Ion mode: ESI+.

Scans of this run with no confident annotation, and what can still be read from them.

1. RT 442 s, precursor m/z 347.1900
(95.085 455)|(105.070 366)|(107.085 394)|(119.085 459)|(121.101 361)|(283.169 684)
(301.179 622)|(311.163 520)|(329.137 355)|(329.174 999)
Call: Likely calcium adduct ion: CaC16H34NO2Cl+.

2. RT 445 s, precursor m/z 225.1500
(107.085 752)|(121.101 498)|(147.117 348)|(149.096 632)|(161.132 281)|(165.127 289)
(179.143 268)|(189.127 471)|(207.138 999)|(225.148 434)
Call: Low-mass fragments fit 165.127 C11H17O+, 161.132 C12H17+, 149.096 C10H13O+, 147.117 C11H15+, 107.085 C8H11+. Formula: undetermined. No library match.

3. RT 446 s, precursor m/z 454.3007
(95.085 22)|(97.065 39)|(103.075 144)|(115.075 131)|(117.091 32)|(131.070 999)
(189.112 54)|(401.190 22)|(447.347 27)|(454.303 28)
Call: Ranked ion formulas (unconfirmed): C21H44NO9+ 0.76. Top candidate: [M+NH4]+ of C21H40O9. Assuming C21H44NO9+: fragment formulas: 189.112 C9H17O4+, 131.070 C6H11O3+, 115.075 C6H11O2+, 103.075 C5H11O2+. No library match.

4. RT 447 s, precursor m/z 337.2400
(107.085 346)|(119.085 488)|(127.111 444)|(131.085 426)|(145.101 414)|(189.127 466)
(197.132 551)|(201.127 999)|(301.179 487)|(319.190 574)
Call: Low-mass fragments fit 131.085 C10H11+, 127.111 C8H15O+, 119.085 C9H11+, 107.085 C8H11+. Formula: undetermined. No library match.

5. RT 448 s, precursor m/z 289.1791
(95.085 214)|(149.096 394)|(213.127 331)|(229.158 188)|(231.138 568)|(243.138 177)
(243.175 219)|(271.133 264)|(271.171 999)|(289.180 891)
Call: Ion formula C18H25O3+; adduct and structure open.
Peak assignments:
  95.085 C7H11+ loss of C11H14O3
  149.096 C10H13O+ loss of C8H12O2
  213.127 C15H17O+ loss of C3H8O2
  229.158 C16H21O+ loss of C2H4O2
  231.138 C15H19O2+ loss of C3H6O
  243.138 C16H19O2+ loss of C2H6O
  289.180 C18H25O3+ (precursor)

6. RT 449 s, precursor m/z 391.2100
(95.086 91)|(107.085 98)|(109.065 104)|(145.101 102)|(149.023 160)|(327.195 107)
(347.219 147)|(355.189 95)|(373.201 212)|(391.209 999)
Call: Ion formula probably C22H31O6+.
Peak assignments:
  95.086 C7H11+
  107.085 C8H11+
  109.065 C7H9O+
  149.023 C8H5O3+
  327.195 C21H27O3+ loss of CH2O2 + H2O
  355.189 C22H27O4+ loss of 2 H2O
  373.201 C22H29O5+ loss of H2O
  391.209 C22H31O6+ (precursor)

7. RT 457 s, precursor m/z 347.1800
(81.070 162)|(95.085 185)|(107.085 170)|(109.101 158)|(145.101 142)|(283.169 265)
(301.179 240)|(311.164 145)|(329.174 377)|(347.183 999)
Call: Low-mass fragments fit 109.101 C8H13+, 107.085 C8H11+, 95.085 C7H11+, 81.070 C6H9+. Formula: undetermined. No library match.

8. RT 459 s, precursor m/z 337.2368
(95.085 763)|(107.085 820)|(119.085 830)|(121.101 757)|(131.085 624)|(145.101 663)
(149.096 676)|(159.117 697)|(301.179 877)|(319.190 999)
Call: Ion C20H33O4+, likely [M+H]+ of C20H32O4; structure open.
Peak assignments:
  95.085 C7H11+
  107.085 C8H11+
  119.085 C9H11+
  131.085 C10H11+
  149.096 C10H13O+ loss of C10H20O3

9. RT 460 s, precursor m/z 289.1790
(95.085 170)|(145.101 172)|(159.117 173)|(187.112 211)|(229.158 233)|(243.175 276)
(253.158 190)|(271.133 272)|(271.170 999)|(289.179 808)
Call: Ion formula C18H25O3+; adduct and structure open.
Ranked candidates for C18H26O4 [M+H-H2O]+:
  CCC(O)C=CC1C(=O)C=CC1CC=CCCCCC(=O)O (0.07)
  CCC=CCC1=C(C=CC(O)CCCCC(=O)O)CCC1=O (0.03)
  none of these (0.90)
Peak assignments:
  95.085 C7H11+ loss of C11H14O3
  187.112 C13H15O+ loss of C5H10O2
  229.158 C16H21O+ loss of C2H4O2
  253.158 C18H21O+ loss of 2 H2O
  289.179 C18H25O3+ (precursor)

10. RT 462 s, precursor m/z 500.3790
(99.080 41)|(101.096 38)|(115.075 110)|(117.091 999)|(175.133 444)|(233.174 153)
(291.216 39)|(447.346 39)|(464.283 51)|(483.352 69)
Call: [M+NH4]+ of C24H50O9, probably PPG (8), CC(O)COC(C)COC(C)COC(C)COC(C)COC(C)COC(C)COC(C)CO.
Ranked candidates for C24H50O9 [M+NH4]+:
  PPG (8), CC(O)COC(C)COC(C)COC(C)COC(C)COC(C)COC(C)COC(C)CO (0.77)
  OCCCOCCCOCCCOCCCOCCCOCCCOCCCOCCCO (0.05)
  CC(O)COC(C)COC(C)COC(C)COCC(C)OCC(C)OCC(C)OCC(C)O (0.04)
  none of these (0.14)
Peak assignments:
  99.080 C6H11O+
  115.075 C6H11O2+
  117.091 C6H13O2+
  175.133 C9H19O3+
  233.174 C12H25O4+
  483.352 C24H51O9+ loss of NH3

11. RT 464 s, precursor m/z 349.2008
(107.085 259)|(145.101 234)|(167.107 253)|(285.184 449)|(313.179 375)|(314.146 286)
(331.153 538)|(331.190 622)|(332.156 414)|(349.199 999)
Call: Ion C20H29O5+, likely [M+H]+ of C20H28O5; structure open.
Peak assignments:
  107.085 C8H11+
  167.107 C10H15O2+ loss of C10H14O3
  285.184 C19H25O2+ loss of CH2O2 + H2O
  313.179 C20H25O3+ loss of 2 H2O
  331.190 C20H27O4+ loss of H2O
  349.199 C20H29O5+ (precursor)

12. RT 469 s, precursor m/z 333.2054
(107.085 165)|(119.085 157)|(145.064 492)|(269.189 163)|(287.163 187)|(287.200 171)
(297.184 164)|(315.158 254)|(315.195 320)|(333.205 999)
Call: Ion C20H29O4+, likely [M+H]+ of C20H28O4; structure open.
Peak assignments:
  107.085 C8H11+
  119.085 C9H11+
  145.064 C10H9O+ loss of C10H20O3
  269.189 C19H25O+ loss of CH2O2 + H2O
  287.163 C18H23O3+ loss of C2H6O
  287.200 C19H27O2+ loss of CH2O2
  297.184 C20H25O2+ loss of 2 H2O
  315.195 C20H27O3+ loss of H2O
  333.205 C20H29O4+ (precursor)

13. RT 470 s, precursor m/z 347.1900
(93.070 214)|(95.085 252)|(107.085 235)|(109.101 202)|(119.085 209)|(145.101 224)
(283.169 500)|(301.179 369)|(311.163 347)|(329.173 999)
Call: Likely calcium adduct ion: CaC16H34NO2Cl+.

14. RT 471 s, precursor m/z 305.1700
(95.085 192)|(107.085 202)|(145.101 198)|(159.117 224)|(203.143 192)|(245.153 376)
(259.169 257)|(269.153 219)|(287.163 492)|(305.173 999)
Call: Low-mass fragments fit 107.085 C8H11+, 95.085 C7H11+. Formula: undetermined. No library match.

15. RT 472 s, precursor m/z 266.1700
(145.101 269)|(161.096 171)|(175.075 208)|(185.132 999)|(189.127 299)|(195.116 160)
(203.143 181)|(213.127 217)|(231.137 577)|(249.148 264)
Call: Formula: undetermined. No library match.

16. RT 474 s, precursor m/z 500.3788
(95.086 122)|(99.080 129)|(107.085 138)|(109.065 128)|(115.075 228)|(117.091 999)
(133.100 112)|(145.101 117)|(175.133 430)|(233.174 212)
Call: Likely PPG (8), CC(O)COC(C)COC(C)COC(C)COC(C)COC(C)COC(C)COC(C)CO or a close isomer (C24H50O9, [M+NH4]+).
Ranked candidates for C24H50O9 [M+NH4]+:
  PPG (8), CC(O)COC(C)COC(C)COC(C)COC(C)COC(C)COC(C)COC(C)CO (0.21)
  none of these (0.79)
Peak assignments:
  95.086 C7H11+
  99.080 C6H11O+
  107.085 C8H11+
  109.065 C7H9O+
  115.075 C6H11O2+
  117.091 C6H13O2+
  175.133 C9H19O3+
  233.174 C12H25O4+

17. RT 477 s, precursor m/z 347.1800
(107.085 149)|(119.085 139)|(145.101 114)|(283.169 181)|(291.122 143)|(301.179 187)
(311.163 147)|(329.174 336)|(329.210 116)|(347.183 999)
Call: Low-mass fragments fit 119.085 C9H11+, 107.085 C8H11+. Formula: undetermined. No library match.

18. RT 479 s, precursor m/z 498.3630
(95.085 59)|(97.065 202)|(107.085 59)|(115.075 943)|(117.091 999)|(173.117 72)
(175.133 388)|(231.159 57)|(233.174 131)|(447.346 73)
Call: Ion C24H52NO9+, likely [M+NH4]+ of C24H48O9; structure open.
Peak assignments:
  95.085 C7H11+
  97.065 C6H9O+
  107.085 C8H11+
  115.075 C6H11O2+
  117.091 C6H13O2+
  173.117 C9H17O3+
  175.133 C9H19O3+
  231.159 C12H23O4+
  233.174 C12H25O4+

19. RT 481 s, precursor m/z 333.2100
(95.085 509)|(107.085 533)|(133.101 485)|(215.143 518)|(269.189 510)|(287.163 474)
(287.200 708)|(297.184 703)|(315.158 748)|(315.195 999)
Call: Low-mass fragments fit 107.085 C8H11+, 95.085 C7H11+. Formula: undetermined. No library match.

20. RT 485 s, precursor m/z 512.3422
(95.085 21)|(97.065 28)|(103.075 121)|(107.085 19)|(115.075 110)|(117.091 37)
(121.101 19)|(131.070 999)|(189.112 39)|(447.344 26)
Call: Ion formula probably C24H50NO10+.
Peak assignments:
  103.075 C5H11O2+
  115.075 C6H11O2+
  131.070 C6H11O3+

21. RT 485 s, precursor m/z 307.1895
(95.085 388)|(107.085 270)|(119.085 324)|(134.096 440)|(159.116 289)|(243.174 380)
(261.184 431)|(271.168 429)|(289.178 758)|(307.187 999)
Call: Neutral losses: H2O to 289.178, 2 H2O to 271.168, CH2O2 to 261.184, CH2O2 + H2O to 243.174. Low-mass fragments fit 134.096 C9H12N+, 119.085 C9H11+, 107.085 C8H11+, 95.085 C7H11+. Formula: undetermined. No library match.

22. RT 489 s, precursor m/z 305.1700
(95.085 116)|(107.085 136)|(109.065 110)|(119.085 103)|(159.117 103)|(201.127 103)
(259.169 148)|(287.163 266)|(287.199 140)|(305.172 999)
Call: Low-mass fragments fit 109.065 C7H9O+, 107.085 C8H11+, 95.085 C7H11+. Formula: undetermined. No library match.

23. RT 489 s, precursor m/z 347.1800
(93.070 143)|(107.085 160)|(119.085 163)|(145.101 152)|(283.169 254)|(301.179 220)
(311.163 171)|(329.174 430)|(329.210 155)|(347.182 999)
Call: Low-mass fragments fit 119.085 C9H11+, 107.085 C8H11+, 93.070 C7H9+. Formula: undetermined. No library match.

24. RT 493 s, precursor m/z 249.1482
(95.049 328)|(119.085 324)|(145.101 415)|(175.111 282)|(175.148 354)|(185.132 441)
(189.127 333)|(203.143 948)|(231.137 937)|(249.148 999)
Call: Ion formula C15H21O3+; adduct and structure open. A better scan would help confirm this.
Peak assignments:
  95.049 C6H7O+ loss of C9H14O2
  119.085 C9H11+ loss of C6H10O3
  175.111 C12H15O+ loss of C3H6O2
  175.148 C13H19+ loss of C2H2O3
  185.132 C14H17+ loss of CH2O2 + H2O
  189.127 C13H17O+ loss of C2H4O2
  203.143 C14H19O+ loss of CH2O2
  231.137 C15H19O2+ loss of H2O
  249.148 C15H21O3+ (precursor)

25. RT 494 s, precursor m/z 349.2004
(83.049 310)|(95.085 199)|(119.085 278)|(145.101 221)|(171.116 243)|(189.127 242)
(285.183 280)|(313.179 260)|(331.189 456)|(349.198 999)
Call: Ion C20H29O5+, likely [M+H]+ of C20H28O5; structure open.
Peak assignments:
  83.049 C5H7O+
  95.085 C7H11+
  119.085 C9H11+
  171.116 C13H15+ loss of C7H14O5
  189.127 C13H17O+ loss of C7H12O4
  313.179 C20H25O3+ loss of 2 H2O
  331.189 C20H27O4+ loss of H2O
  349.198 C20H29O5+ (precursor)

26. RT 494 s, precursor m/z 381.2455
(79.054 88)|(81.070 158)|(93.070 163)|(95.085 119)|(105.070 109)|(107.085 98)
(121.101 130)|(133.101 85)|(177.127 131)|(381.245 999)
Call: Ranked ion formulas (unconfirmed): C22H37O3S+ 0.51. Assuming C22H37O3S+: fragments: 177.127 C12H17O+, 107.085 C8H11+, 105.070 C8H9+, 95.085 C7H11+, 93.070 C7H9+, 81.070 C6H9+, 79.054 C6H7+. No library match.

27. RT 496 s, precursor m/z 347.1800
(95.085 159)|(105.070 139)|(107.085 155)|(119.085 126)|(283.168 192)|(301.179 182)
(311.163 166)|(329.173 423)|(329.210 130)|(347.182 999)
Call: Low-mass fragments fit 119.085 C9H11+, 107.085 C8H11+, 105.070 C8H9+, 95.085 C7H11+. Formula: undetermined. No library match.

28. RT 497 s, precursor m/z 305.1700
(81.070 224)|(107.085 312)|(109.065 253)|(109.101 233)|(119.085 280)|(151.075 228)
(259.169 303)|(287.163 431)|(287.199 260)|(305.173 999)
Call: Low-mass fragments fit 119.085 C9H11+, 109.101 C8H13+, 109.065 C7H9O+, 107.085 C8H11+, 81.070 C6H9+. Formula: undetermined. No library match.

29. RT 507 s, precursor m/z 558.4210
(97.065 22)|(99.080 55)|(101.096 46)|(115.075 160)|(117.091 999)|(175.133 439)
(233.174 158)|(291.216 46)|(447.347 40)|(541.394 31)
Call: [M+NH4]+ of C27H56O10; best candidate, uncertain: PPG (9), CC(O)COC(C)COC(C)COC(C)COC(C)COC(C)COC(C)COC(C)COC(C)CO.
Ranked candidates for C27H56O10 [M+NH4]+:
  PPG (9), CC(O)COC(C)COC(C)COC(C)COC(C)COC(C)COC(C)COC(C)COC(C)CO (0.67)
  none of these (0.33)
Peak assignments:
  99.080 C6H11O+
  101.096 C6H13O+
  115.075 C6H11O2+
  117.091 C6H13O2+
  175.133 C9H19O3+
  233.174 C12H25O4+
  291.216 C15H31O5+

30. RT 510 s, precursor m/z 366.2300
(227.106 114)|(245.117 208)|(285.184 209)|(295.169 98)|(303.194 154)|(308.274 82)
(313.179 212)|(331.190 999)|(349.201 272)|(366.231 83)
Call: Formula: undetermined. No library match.

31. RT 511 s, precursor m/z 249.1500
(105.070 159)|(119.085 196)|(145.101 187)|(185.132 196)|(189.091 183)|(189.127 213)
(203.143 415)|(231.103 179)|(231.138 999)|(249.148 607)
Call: Low-mass fragments fit 119.085 C9H11+, 105.070 C8H9+. Formula: undetermined. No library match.

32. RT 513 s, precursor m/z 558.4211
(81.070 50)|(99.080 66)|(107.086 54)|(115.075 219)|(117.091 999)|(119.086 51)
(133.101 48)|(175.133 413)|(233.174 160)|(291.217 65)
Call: [M+NH4]+ of C27H56O10; best candidate, uncertain: PPG (9), CC(O)COC(C)COC(C)COC(C)COC(C)COC(C)COC(C)COC(C)COC(C)CO. Class: Organooxygen compounds.
Ranked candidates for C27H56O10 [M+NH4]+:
  PPG (9), CC(O)COC(C)COC(C)COC(C)COC(C)COC(C)COC(C)COC(C)COC(C)CO (0.64)
  none of these (0.36)
Peak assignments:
  81.070 C6H9+
  99.080 C6H11O+
  107.086 C8H11+
  115.075 C6H11O2+
  117.091 C6H13O2+
  119.086 C9H11+
  175.133 C9H19O3+
  233.174 C12H25O4+
  291.217 C15H31O5+

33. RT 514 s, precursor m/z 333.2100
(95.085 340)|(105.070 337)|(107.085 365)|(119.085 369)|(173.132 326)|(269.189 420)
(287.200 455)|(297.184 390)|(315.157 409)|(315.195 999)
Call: Low-mass fragments fit 173.132 C13H17+, 119.085 C9H11+, 107.085 C8H11+, 105.070 C8H9+, 95.085 C7H11+. Formula: undetermined. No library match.

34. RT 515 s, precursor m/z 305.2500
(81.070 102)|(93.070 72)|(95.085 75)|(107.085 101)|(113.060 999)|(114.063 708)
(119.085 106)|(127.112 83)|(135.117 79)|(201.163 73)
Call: Ion formula probably C20H33O2+.
Peak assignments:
  81.070 C6H9+
  93.070 C7H9+
  95.085 C7H11+
  107.085 C8H11+ loss of C12H22O2
  113.060 C6H9O2+ loss of C14H24
  119.085 C9H11+ loss of C11H22O2
  127.112 C8H15O+ loss of C12H18O
  135.117 C10H15+ loss of C10H18O2
  201.163 C15H21+ loss of C5H12O2
